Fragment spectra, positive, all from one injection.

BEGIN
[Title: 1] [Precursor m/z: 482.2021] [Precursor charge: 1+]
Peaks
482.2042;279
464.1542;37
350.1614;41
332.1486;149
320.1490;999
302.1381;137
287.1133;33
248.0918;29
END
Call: C23H32NO10+; most likely C23H31NO10 as [M+H]+. No structure assigned. A better scan would help confirm this. Retention 5.3 min.
Peak formulas, by exact mass: 482.2042 C23H32NO10+ (precursor) | 350.1614 C18H24NO6+ | 332.1486 C18H22NO5+ | 320.1490 C17H22NO5+ | 302.1381 C17H20NO4+

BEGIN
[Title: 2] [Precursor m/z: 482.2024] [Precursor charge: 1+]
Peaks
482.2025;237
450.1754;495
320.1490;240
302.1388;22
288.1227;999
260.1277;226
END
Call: C23H32NO10+; most likely C23H31NO10 as [M+H]+. No structure assigned. Retention 5.4 min.
Peak formulas, by exact mass: 482.2025 C23H32NO10+ (precursor) | 450.1754 C22H28NO9+ | 320.1490 C17H22NO5+ | 288.1227 C16H18NO4+ | 260.1277 C15H18NO3+

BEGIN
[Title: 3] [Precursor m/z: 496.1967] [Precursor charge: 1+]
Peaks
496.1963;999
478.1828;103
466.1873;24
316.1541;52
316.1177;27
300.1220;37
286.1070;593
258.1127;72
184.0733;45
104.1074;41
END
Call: Best ion formula, uncertain: C27H30NO8+. Retention 5.4 min.
Peak formulas, by exact mass: 496.1963 C27H30NO8+ (precursor) | 316.1541 C18H22NO4+ | 316.1177 C17H18NO5+ | 300.1220 C17H18NO4+ | 286.1070 C16H16NO4+ | 258.1127 C15H16NO3+ | 104.1074 C5H14NO+

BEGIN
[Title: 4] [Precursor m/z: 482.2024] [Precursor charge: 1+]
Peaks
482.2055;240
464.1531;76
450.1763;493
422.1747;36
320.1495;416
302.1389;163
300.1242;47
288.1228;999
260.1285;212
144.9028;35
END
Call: C23H32NO10+; most likely C23H31NO10 as [M+H]+. No structure assigned. Class: Quinolines and derivatives. Retention 5.4 min.
Peak formulas, by exact mass: 482.2055 C23H32NO10+ (precursor) | 450.1763 C22H28NO9+ | 320.1495 C17H22NO5+ | 302.1389 C17H20NO4+ | 300.1242 C17H18NO4+ | 288.1228 C16H18NO4+ | 260.1285 C15H18NO3+

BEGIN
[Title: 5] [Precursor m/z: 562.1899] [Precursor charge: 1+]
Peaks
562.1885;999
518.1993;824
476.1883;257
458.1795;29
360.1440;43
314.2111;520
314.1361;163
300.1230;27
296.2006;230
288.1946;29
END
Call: Best ion formula, uncertain: C25H33NNaO12+. Another ion of the same compound would help confirm this. Retention 5.4 min.
Peak formulas, by exact mass: 562.1885 C25H33NNaO12+ (precursor) | 518.1993 C24H33NNaO10+ | 476.1883 C22H31NNaO9+ | 360.1440 C19H22NO6+ | 314.2111 C20H28NO2+ | 314.1361 C16H21NNaO4+ | 296.2006 C20H26NO+

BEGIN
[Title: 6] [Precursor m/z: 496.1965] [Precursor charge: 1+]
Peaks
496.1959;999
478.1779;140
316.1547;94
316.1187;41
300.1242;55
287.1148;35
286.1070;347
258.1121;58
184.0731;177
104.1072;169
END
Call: Tentative formulas, best first: C27H30NO8+ 0.86. Assuming C27H30NO8+: main product ions: 316.1547 C18H22NO4+, 316.1187 C17H18NO5+, 300.1242 C17H18NO4+, 286.1070 C16H16NO4+, 258.1121 C15H16NO3+, 104.1072 C5H14NO+. Retention 5.4 min.

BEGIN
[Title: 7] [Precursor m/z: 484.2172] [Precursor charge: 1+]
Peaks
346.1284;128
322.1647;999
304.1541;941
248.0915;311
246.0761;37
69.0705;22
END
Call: Best ion formula, uncertain: C23H34NO10+. Retention 5.4 min.
Peak formulas, by exact mass: 322.1647 C17H24NO5+ | 304.1541 C17H22NO4+ | 248.0915 C13H14NO4+

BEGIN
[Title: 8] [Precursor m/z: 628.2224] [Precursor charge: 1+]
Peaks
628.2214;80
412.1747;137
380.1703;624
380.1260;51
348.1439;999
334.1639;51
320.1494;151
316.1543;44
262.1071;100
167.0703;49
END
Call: Tentative formulas, best first: C28H38NO15+ 0.55. Top candidate: [M+NH4]+ of C28H34O15. Assuming C28H38NO15+: fragment formulas: 412.1747 C23H26NO6+, 380.1703 C19H26NO7+, 348.1439 C18H22NO6+, 334.1639 C18H24NO5+, 320.1494 C17H22NO5+, 316.1543 C18H22NO4+, 262.1071 C14H16NO4+, 167.0703 C9H11O3+. Retention 5.5 min.

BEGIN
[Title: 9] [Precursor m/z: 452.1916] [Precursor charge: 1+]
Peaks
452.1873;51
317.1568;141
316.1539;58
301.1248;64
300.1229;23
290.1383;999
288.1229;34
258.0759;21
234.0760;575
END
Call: Best ion formula, uncertain: C22H30NO9+. Retention 5.5 min.
Peak formulas, by exact mass: 452.1873 C22H30NO9+ (precursor) | 316.1539 C18H22NO4+ | 290.1383 C16H20NO4+ | 234.0760 C12H12NO4+

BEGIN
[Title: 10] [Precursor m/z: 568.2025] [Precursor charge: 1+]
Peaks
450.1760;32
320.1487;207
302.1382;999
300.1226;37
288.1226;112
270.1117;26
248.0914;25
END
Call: C26H34NO13+; most likely C26H33NO13 as [M+H]+. No structure assigned. Retention 5.5 min.
Peak formulas, by exact mass: 320.1487 C17H22NO5+ | 302.1382 C17H20NO4+ | 288.1226 C16H18NO4+

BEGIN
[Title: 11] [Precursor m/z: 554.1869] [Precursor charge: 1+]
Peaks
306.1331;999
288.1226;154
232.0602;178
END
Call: C25H32NO13+; most likely C25H31NO13 as [M+H]+. No structure assigned. Retention 5.5 min.
Peak formulas, by exact mass: 306.1331 C16H20NO5+ | 288.1226 C16H18NO4+ | 232.0602 C12H10NO4+

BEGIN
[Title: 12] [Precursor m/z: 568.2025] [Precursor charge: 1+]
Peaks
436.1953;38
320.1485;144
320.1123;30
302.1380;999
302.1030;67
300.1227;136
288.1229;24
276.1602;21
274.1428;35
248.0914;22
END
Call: C26H34NO13+; most likely C26H33NO13 as [M+H]+. No structure assigned. Retention 5.5 min.
Peak formulas, by exact mass: 320.1485 C17H22NO5+ | 302.1380 C17H20NO4+ | 302.1030 C16H16NO5+ | 300.1227 C17H18NO4+

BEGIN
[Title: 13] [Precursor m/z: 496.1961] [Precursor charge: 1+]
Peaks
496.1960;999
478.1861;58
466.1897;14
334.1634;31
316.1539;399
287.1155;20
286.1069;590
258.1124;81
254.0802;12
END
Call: Best ion formula, uncertain: C27H30NO8+. Retention 5.5 min.
Peak formulas, by exact mass: 496.1960 C27H30NO8+ (precursor) | 478.1861 C27H28NO7+ | 334.1634 C18H24NO5+ | 316.1539 C18H22NO4+ | 286.1069 C16H16NO4+ | 258.1124 C15H16NO3+

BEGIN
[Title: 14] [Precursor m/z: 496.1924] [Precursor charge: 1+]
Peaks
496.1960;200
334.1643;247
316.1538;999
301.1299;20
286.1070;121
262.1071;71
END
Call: Tentative formulas, best first: C22H30N3O10+ 0.30. Retention 5.5 min.

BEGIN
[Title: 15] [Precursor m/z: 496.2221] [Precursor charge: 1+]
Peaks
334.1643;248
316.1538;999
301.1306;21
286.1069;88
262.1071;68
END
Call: Tentative formulas, best first: C21H38NO10S+ 0.22. Retention 5.5 min.

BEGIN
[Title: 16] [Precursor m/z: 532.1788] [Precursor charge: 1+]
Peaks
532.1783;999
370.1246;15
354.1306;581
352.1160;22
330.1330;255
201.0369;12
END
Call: Best ion formula, uncertain: C24H31NNaO11+. Another ion of the same compound would help confirm this. Retention 5.5 min.
Peak formulas, by exact mass: 532.1783 C24H31NNaO11+ (precursor) | 354.1306 C18H21NNaO5+ | 330.1330 C18H20NO5+

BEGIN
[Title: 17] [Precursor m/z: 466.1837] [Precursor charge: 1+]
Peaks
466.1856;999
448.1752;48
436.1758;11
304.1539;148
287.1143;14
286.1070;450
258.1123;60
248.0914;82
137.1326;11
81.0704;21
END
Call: Best ion formula, uncertain: C26H28NO7+. A better scan would help confirm this. Retention 5.5 min.
Peak formulas, by exact mass: 466.1856 C26H28NO7+ (precursor) | 448.1752 C26H26NO6+ | 304.1539 C17H22NO4+ | 286.1070 C16H16NO4+ | 258.1123 C15H16NO3+ | 248.0914 C13H14NO4+ | 81.0704 C6H9+

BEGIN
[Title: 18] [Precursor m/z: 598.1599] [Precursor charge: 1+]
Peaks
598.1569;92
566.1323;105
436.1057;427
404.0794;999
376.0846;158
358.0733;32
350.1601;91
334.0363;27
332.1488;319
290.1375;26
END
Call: Neutral losses: CH4O to 566.1323, C6H10O5 to 436.1057. Tentative formulas, best first: C22H32NO18+ 0.18; C26H32NO13S+ 0.16; C20H33NNaO18+ 0.15. Retention 5.5 min.

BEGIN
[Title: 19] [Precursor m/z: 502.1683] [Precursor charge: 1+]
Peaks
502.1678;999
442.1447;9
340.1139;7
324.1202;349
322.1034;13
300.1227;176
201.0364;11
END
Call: C23H29NNaO10+; most likely C23H29NO10 as [M+Na]+. No structure assigned. Retention 5.6 min.
Peak formulas, by exact mass: 502.1678 C23H29NNaO10+ (precursor) | 324.1202 C17H19NNaO4+ | 300.1227 C17H18NO4+

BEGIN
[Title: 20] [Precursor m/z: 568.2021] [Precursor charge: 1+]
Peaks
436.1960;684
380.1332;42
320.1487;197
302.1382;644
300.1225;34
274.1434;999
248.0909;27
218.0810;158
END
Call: Best ion formula, uncertain: C26H34NO13+. A better scan would help confirm this. Retention 5.6 min.
Peak formulas, by exact mass: 436.1960 C22H30NO8+ | 380.1332 C18H22NO8+ | 320.1487 C17H22NO5+ | 302.1382 C17H20NO4+ | 274.1434 C16H20NO3+ | 218.0810 C12H12NO3+

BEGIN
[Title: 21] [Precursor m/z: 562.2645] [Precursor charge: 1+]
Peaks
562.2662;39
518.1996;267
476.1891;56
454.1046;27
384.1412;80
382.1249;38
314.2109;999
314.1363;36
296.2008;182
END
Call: Tentative formulas, best first: C29H40NO10+ 0.70. Assuming C29H40NO10+: fragment formulas: 518.1996 C26H32NO10+, 476.1891 C24H30NO9+, 314.2109 C20H28NO2+, 296.2008 C20H26NO+. Retention 5.6 min.

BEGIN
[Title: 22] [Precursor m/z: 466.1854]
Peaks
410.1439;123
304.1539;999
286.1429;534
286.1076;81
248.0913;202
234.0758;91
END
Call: Best ion formula, uncertain: C26H28NO7+. A better scan would help confirm this. Retention 5.6 min.
Peak formulas, by exact mass: 304.1539 C17H22NO4+ | 286.1429 C17H20NO3+ | 286.1076 C16H16NO4+ | 248.0913 C13H14NO4+ | 234.0758 C12H12NO4+

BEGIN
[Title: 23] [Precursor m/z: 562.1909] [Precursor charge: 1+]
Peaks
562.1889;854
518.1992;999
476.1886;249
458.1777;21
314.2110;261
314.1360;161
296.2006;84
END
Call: C25H33NNaO12+; most likely C25H33NO12 as [M+Na]+. No structure assigned. Another ion of the same compound would help confirm this. Retention 5.6 min.
Peak formulas, by exact mass: 562.1889 C25H33NNaO12+ (precursor) | 518.1992 C24H33NNaO10+ | 476.1886 C22H31NNaO9+ | 314.2110 C20H28NO2+ | 314.1360 C16H21NNaO4+ | 296.2006 C20H26NO+

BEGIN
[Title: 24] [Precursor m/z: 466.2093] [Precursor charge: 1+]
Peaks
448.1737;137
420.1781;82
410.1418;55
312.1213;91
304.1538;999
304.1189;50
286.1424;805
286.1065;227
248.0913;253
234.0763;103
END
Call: Tentative formulas, best first: C23H32NO9+ 0.15. Retention 5.6 min.

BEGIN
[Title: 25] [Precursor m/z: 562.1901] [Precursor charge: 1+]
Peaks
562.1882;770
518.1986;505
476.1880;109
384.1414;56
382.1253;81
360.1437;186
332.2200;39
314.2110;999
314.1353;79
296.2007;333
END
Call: Neutral losses: CO2 to 518.1986, C3H2O3 to 476.1880. Tentative formulas, best first: C25H33NNaO12+ 0.56. Top candidate: [M+Na]+ of C25H33NO12. Assuming C25H33NNaO12+: fragments: 518.1986 C24H33NNaO10+, 476.1880 C22H31NNaO9+, 384.1414 C19H23NNaO6+, 382.1253 C19H21NNaO6+, 314.2110 C20H28NO2+, 314.1353 C16H21NNaO4+, 296.2007 C20H26NO+. Retention 5.6 min.

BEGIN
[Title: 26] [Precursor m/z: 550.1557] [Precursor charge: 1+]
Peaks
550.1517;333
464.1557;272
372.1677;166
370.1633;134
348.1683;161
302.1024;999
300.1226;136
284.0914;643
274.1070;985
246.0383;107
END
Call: Best ion formula, uncertain: C25H28NO13+. Retention 5.6 min.
Peak formulas, by exact mass: 550.1517 C25H28NO13+ (precursor) | 464.1557 C22H26NO10+ | 370.1633 C21H24NO5+ | 302.1024 C16H16NO5+ | 300.1226 C17H18NO4+ | 284.0914 C16H14NO4+ | 274.1070 C15H16NO4+ | 246.0383 C9H10O8+•

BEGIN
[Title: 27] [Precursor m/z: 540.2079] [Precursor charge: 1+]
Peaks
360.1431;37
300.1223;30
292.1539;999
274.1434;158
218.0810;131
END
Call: C25H34NO12+; most likely C25H33NO12 as [M+H]+. No structure assigned. Retention 5.6 min.
Peak formulas, by exact mass: 292.1539 C16H22NO4+ | 274.1434 C16H20NO3+ | 218.0810 C12H12NO3+

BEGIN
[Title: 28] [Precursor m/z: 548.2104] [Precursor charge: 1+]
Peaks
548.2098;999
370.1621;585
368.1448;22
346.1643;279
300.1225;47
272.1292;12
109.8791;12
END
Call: Best ion formula, uncertain: C25H35NNaO11+. Another ion of the same compound would help confirm this. Retention 5.6 min.
Peak formulas, by exact mass: 548.2098 C25H35NNaO11+ (precursor) | 370.1621 C19H25NNaO5+ | 300.1225 C17H18NO4+

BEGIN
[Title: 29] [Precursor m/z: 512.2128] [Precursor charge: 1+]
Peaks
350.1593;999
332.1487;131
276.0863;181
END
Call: C24H34NO11+; most likely C24H33NO11 as [M+H]+. No structure assigned. Retention 5.6 min.
Peak formulas, by exact mass: 350.1593 C18H24NO6+ | 332.1487 C18H22NO5+ | 276.0863 C14H14NO5+

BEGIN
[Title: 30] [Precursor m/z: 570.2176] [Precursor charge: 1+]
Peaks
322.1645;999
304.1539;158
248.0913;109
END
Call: Best ion formula, uncertain: C26H36NO13+. Retention 5.7 min.
Peak formulas, by exact mass: 322.1645 C17H24NO5+ | 304.1539 C17H22NO4+ | 248.0913 C13H14NO4+

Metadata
Organism: Ptelea trifoliata
MS platform: Orbitrap Fusion
Sample: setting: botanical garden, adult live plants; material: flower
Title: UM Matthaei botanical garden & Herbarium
Tags: Plant peptides
Repository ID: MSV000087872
